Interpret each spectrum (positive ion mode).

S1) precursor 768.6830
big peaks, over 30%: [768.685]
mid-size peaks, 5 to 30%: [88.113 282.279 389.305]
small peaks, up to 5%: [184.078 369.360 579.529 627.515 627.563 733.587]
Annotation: Fragments with one fitting formula: 88.113 C5H14N+. Retention time: 8.6 min.

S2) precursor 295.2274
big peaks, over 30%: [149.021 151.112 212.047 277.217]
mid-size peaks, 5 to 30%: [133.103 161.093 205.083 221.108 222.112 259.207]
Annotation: Losses from the precursor: H2O to 277.217. Fragments with one fitting formula: 151.112 C10H15O+. Retention time: 8.6 min.

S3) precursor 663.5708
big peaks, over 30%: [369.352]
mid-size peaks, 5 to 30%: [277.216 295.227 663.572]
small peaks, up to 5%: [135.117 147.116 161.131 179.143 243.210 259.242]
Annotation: Likely formula C45H74O3 ([M+H]+, ion C45H75O3+). Retention time: 9.5 min.
Peak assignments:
277.216 C18H29O2+
295.227 C18H31O3+
369.352 C27H45+
663.572 C45H75O3+ precursor
Structure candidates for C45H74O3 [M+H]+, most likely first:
CCCCCc1oc(CCCCCCC(=O)OC2CCC3(C)C(=CCC4C3CCC3(C)C(C(C)CCCC(C)C)CCC43)C2)c(C)c1C 14%
none of these 86%

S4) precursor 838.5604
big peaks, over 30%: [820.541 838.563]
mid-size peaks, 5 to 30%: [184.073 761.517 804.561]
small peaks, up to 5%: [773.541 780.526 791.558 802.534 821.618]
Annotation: Tentative composition C46H81NO10P+. Retention time: 9.1 min.

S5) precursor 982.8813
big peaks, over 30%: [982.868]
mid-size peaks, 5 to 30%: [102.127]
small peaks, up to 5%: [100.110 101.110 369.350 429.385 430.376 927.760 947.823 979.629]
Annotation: Tentative composition C63H116NO6+. This scan alone may not settle the call. Retention time: 10.3 min.
Peak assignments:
369.350 C27H45+
982.868 C63H116NO6+ precursor

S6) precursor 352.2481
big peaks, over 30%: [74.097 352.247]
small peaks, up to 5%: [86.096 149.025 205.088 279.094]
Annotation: Composition C20H34NO4+; not identified further. This scan alone may not settle the call. Retention time: 10.9 min.

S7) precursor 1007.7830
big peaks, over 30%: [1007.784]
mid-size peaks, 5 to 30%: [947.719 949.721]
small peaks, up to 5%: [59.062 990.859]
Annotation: Composition C65H103N2O6+; not identified further. Another ion of the same compound would help confirm this. Retention time: 9.8 min.

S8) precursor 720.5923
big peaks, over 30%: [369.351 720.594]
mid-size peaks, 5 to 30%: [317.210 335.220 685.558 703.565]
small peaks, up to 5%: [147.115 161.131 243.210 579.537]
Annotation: [M+NH4]+ of C47H74O4; best candidate, uncertain: CCCCCC(O)C=CC1C(=O)C=CC1CC=CCCCC(=O)OC1CCC2(C)C(=CCC3C2CCC2(C)C(C(C)CCCC(C)C)CCC32)C1. Likely class: Steroids and steroid derivatives. Retention time: 9.1 min.
Peak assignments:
317.210 C20H29O3+
335.220 C20H31O4+
369.351 C27H45+
685.558 C47H73O3+
703.565 C47H75O4+
720.594 C47H78NO4+ precursor
Structure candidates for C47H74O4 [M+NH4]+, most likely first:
CCCCCC(O)C=CC1C(=O)C=CC1CC=CCCCC(=O)OC1CCC2(C)C(=CCC3C2CCC2(C)C(C(C)CCCC(C)C)CCC32)C1 62%
none of these 38%

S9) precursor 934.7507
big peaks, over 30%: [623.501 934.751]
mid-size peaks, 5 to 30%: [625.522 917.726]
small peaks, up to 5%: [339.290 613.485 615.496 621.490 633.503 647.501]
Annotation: Likely formula C59H96O7 ([M+NH4]+, ion C59H100NO7+). Retention time: 9.6 min.
Peak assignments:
339.290 C21H39O3+
615.496 C39H67O5+
621.490 C41H65O4+
623.501 C41H67O4+
647.501 C43H67O4+
917.726 C59H97O7+
934.751 C59H100NO7+ precursor

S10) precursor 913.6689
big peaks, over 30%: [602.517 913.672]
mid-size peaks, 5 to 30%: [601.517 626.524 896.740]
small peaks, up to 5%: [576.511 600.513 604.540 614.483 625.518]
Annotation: Tentative composition C57H94KO6+. Retention time: 9.9 min.
Peak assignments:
600.513 C39H68O4+•
601.517 C39H69O4+
602.517 C41H71K+•
604.540 C39H72O4+•
626.524 C41H70O4+•
913.672 C57H94KO6+ precursor

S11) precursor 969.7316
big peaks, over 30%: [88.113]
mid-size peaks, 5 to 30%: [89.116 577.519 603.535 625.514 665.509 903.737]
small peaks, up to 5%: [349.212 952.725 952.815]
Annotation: Tentative composition C61H102KO6+. Another ion of the same compound would help confirm this. Retention time: 10.4 min.

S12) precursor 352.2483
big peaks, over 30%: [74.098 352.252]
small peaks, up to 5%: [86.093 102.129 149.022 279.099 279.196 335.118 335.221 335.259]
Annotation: Composition C20H34NO4+; not identified further. This scan alone may not settle the call. Retention time: 9.7 min.

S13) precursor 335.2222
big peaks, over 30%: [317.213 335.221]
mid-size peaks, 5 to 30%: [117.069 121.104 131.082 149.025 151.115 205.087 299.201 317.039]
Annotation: Composition C20H31O4+; not identified further. Retention time: 8.8 min.

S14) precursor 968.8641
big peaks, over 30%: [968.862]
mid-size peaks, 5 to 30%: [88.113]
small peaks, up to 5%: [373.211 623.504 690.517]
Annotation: Tentative composition C62H114NO6+. This scan alone may not settle the call. Retention time: 10.3 min.

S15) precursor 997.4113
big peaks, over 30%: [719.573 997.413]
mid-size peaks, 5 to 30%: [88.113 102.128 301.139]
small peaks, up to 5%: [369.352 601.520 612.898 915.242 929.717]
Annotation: Fragments with one fitting formula: 102.128 C6H16N+, 88.113 C5H14N+. Retention time: 10.5 min.

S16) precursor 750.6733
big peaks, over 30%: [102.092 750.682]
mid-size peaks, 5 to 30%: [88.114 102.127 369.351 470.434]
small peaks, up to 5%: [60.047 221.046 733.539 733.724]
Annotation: Fragments with one fitting formula: 102.127 C6H16N+, 102.092 C5H12NO+. Retention time: 10.8 min.

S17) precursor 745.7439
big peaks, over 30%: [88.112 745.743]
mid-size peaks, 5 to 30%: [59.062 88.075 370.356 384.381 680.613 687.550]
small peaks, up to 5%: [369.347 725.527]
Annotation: Fragments with one fitting formula: 88.112 C5H14N+, 88.075 C4H10NO+. Retention time: 9.3 min.

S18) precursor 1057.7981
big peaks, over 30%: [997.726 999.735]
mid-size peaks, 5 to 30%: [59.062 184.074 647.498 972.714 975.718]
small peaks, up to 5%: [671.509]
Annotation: Tentative composition C69H105N2O6+. Another ion of the same compound would help confirm this. Retention time: 9.8 min.
Peak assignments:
184.074 C9H12O4+•
647.498 C38H67N2O6+
997.726 C67H97O6+
999.735 C66H97NO6+•

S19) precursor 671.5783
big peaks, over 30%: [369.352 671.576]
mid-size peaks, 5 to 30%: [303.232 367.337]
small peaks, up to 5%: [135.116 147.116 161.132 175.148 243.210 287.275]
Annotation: Probably CE 20:5, C47H74O2, as [M+H]+. Retention time: 9.3 min.
Peak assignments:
161.132 C12H17+
303.232 C20H31O2+
367.337 C27H43+
369.352 C27H45+
671.576 C47H75O2+ precursor

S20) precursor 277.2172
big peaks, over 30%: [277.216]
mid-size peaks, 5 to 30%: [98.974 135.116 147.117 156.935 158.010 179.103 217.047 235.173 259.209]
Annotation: Tentative composition C18H29O2+. Retention time: 9.5 min.

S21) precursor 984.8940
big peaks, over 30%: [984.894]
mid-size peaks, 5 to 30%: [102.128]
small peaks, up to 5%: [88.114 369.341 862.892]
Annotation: Tentative composition C63H118NO6+. Retention time: 10.6 min.

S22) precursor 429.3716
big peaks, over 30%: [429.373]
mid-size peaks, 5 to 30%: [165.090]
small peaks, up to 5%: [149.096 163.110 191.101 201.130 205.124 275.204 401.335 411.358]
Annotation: Tentative composition C29H49O2+. This scan alone may not settle the call. Retention time: 9.7 min.
Peak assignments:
149.096 C10H13O+
165.090 C10H13O2+
429.373 C29H49O2+ precursor

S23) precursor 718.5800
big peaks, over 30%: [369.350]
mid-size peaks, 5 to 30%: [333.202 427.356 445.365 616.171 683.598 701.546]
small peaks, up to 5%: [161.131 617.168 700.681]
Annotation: Likely formula C47H72O4 ([M+NH4]+, ion C47H76NO4+). Likely class: Steroids and steroid derivatives. This scan alone may not settle the call. Retention time: 8.9 min.
Peak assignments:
369.350 C27H45+
427.356 C29H47O2+
445.365 C29H49O3+
701.546 C47H73O4+
Structure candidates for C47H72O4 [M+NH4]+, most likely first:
CCCCC1CCC(c2ccc(OC(=O)CCC(=O)OC3CCC4(C)C(=CCC5C4CCC4(C)C(C(C)CCCC(C)C)CCC54)C3)cc2)CC1 12%
CC(C)CCCC(C)C1CCC2C3CC=C4CC(OC(=O)CCCC=CCC5C=CC(=O)C5=CC=CCCCCCO)CCC4(C)C3CCC12C (in silico) 4%
none of these 84%

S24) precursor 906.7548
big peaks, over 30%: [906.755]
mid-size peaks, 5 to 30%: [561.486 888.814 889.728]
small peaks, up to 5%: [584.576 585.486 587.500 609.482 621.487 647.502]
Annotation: Composition C58H100NO6+; not identified further. Likely class: Glycerolipids. Retention time: 10.0 min.
Peak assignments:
561.486 C36H65O4+
584.576 C40H74NO+
585.486 C38H65O4+
587.500 C38H67O4+
621.487 C41H65O4+
647.502 C43H67O4+
889.728 C58H97O6+
906.755 C58H100NO6+ precursor

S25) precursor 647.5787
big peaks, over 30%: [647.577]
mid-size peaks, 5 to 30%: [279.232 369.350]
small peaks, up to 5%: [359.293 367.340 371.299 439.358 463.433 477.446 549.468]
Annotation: Tentatively the lipid CE 18:3 (C45H74O2, [M+H]+). Retention time: 9.3 min.
Peak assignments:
279.232 C18H31O2+
359.293 C24H39O2+
369.350 C27H45+
439.358 C30H47O2+
477.446 C35H57+
549.468 C38H61O2+
647.577 C45H75O2+ precursor

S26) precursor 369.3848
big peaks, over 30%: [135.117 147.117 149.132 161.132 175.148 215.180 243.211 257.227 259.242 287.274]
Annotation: Fragments with one fitting formula: 161.132 C12H17+, 149.132 C11H17+, 147.117 C11H15+, 135.117 C10H15+. Ranked ion formulas (unconfirmed): C23H49N2O+, score 0.15. Retention time: 10.6 min.

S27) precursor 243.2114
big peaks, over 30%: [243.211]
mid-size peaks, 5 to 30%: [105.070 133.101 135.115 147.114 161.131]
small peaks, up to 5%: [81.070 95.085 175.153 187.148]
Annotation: Composition C18H27+; not identified further. Retention time: 10.8 min.

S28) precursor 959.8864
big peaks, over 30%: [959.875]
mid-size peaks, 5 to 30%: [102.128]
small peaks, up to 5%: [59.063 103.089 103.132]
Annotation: Composition C61H116NO6+; not identified further. What was isolated is the M+1 isotope of that ion. Retention time: 10.5 min.

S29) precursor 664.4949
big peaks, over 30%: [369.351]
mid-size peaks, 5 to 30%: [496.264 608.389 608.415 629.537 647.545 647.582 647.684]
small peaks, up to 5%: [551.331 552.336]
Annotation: Tentative composition C39H70NO5S+. This scan alone may not settle the call. Retention time: 10.8 min.
Peak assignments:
369.351 C27H45+

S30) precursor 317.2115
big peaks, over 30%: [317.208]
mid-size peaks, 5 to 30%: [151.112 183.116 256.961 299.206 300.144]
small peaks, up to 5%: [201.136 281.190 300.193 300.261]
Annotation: Losses from the precursor: 2 H2O to 281.190. Fragments with one fitting formula: 151.112 C10H15O+. Retention time: 8.8 min.

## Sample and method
Source: Mus musculus
Time: 24 weeks of age
Strain: C57BL/6
Treatment: high-fat diet
Material: plasma
Title: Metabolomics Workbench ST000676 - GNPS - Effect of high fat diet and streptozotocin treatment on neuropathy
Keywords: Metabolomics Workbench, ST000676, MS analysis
